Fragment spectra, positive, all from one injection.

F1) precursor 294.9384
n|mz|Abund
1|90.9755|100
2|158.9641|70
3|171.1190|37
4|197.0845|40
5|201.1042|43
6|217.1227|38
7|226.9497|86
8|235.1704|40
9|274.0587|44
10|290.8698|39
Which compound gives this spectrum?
Unassigned. RT = 10.0 min

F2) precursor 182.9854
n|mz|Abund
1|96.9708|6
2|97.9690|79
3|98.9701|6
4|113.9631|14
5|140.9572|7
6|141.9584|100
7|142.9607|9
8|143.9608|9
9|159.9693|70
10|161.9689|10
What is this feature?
Reads as inorganic or metal-containing ion. Estimated probability 0.80. RT = 10.0 min

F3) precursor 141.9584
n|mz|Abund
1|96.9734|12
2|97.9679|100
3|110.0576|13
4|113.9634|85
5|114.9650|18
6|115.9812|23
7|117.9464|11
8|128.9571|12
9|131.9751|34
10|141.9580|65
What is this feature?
Reads as inorganic or metal-containing ion. Estimated probability 0.80. RT = 10.0 min

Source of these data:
Organism or sample type: Homo sapiens
Acquired on: maXis
Material: house wall surface swab
Dataset: Amazon urbanization skin and environmental samples
